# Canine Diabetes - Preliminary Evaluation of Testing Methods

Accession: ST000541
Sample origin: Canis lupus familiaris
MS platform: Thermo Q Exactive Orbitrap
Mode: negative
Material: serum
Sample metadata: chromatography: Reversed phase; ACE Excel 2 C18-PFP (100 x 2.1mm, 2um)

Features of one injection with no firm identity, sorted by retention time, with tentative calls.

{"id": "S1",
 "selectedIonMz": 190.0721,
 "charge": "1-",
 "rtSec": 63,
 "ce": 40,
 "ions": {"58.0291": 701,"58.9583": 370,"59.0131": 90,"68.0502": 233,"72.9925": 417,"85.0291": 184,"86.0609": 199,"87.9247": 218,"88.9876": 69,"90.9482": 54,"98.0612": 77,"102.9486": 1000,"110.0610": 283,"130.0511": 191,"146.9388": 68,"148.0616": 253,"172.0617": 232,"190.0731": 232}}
Best ion formula, uncertain: C7H12NO5-.
Annotated peaks: 190.0731: C7H12NO5- (precursor) | 172.0617: C7H10NO4- | 148.0616: C5H10NO4- | 130.0511: C5H8NO3- | 110.0610: C6H8NO- | 98.0612: C5H8NO- | 88.9876: C2HO4- | 86.0609: C4H8NO- | 85.0291: C4H5O2- | 72.9925: C2HO3- | 68.0502: C4H6N- | 59.0131: C2H3O2- | 58.0291: C2H4NO-

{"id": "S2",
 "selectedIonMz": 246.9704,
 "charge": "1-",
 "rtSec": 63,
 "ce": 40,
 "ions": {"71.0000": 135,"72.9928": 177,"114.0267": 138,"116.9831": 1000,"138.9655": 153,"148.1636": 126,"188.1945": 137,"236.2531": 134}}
Reads as inorganic or metal-containing ion.

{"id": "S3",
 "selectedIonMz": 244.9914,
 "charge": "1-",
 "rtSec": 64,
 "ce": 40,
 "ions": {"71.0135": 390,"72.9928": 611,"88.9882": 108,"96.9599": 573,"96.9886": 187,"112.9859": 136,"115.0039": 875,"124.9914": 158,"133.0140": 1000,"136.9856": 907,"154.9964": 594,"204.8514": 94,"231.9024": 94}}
No formula scored well. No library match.

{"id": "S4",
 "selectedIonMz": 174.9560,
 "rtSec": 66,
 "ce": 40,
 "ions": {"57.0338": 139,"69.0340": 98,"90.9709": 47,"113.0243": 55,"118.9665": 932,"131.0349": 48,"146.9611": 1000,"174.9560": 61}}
Likely calcium adduct ion: CaC3H3O6-.

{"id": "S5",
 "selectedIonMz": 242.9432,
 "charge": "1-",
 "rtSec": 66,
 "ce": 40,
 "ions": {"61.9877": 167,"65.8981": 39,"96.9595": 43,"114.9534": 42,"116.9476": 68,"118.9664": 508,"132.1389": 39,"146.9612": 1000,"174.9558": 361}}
Reads as inorganic or metal-containing ion.

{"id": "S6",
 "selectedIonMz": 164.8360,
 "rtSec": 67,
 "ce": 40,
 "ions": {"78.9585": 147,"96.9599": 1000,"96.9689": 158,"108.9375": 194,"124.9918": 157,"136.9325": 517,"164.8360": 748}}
Reads as inorganic or metal-containing ion. The spectrum may be mixed.

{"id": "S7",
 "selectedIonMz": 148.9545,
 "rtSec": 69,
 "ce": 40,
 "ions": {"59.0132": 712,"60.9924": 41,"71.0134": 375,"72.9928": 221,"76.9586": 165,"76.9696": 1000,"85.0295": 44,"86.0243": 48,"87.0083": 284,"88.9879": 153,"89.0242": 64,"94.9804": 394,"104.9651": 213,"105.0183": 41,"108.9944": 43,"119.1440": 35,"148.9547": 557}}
Reads as inorganic or metal-containing ion.

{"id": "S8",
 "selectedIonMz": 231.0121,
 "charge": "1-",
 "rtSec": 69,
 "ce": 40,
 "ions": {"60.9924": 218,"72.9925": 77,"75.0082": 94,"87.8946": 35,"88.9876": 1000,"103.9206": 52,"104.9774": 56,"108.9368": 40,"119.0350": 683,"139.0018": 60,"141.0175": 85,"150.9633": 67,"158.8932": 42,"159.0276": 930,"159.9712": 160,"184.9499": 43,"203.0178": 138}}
Ion C6H6F3O6-, likely [M+CF3COO]- of C4H6O4; structure open. Another ion of the same compound would help confirm this.
Annotated peaks: 203.0178: C5H6F3O5- | 159.0276: C4H6F3O3- | 141.0175: C4H4F3O2- | 139.0018: C4H2F3O2- | 88.9876: C2HO4- | 75.0082: C2H3O3- | 72.9925: C2HO3- | 60.9924: CHO3-

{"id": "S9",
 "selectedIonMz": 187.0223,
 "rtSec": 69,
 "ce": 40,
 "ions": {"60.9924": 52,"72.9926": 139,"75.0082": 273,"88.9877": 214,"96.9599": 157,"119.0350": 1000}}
[M-H+HCOONa]- of C4H8O4; probably 4-Deoxythreonic acid, CC(O)C(O)C(=O)O or a near isomer. Likely class: Organooxygen compounds. Another ion of the same compound would help confirm this.
Annotated peaks: 119.0350: C4H7O4- | 88.9877: C2HO4- | 75.0082: C2H3O3- | 72.9926: C2HO3- | 60.9924: CHO3-

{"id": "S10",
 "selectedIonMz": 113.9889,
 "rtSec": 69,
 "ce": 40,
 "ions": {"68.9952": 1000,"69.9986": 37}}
[M-H]- of C2HF3O2, probably Trifluoroacetic acid, O=C(O)C(F)(F)F. The selected precursor is its M+1 isotope peak.

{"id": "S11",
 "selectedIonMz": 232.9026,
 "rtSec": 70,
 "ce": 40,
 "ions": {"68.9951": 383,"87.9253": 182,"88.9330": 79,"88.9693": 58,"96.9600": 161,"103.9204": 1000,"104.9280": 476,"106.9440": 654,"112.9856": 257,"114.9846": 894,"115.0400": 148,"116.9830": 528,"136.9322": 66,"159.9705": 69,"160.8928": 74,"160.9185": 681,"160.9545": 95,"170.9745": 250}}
Reads as inorganic or metal-containing ion. The spectrum may be mixed.

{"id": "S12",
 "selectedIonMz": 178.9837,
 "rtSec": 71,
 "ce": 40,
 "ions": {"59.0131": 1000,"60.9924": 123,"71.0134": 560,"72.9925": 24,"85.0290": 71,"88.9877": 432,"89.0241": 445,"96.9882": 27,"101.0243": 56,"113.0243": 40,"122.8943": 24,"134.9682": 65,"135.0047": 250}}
No formula scored well. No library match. The spectrum may be mixed.

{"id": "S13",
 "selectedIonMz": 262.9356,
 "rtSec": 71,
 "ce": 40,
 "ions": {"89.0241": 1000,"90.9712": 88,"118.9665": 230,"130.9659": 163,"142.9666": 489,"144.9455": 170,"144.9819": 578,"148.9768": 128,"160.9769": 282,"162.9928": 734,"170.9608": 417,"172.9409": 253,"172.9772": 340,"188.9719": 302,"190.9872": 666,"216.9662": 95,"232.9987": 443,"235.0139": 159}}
Reads as inorganic or metal-containing ion. The spectrum may be mixed.

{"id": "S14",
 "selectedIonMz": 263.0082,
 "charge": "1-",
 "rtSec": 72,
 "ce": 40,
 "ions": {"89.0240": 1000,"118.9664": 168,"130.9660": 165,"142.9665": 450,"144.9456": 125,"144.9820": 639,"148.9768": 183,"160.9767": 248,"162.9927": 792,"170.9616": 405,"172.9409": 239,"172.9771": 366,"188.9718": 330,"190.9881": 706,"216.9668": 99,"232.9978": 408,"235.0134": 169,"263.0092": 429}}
Reads as inorganic or metal-containing ion.

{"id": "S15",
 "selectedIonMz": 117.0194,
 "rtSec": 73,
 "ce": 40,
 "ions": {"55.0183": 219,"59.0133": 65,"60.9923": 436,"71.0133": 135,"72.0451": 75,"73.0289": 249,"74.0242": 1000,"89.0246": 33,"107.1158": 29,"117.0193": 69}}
Ion formula C4H5O4-; adduct and structure open. The spectrum may be mixed.
Annotated peaks: 117.0193: C4H5O4- (precursor) | 73.0289: C3H5O2- | 71.0133: C3H3O2- | 60.9923: CHO3- | 59.0133: C2H3O2- | 55.0183: C3H3O-
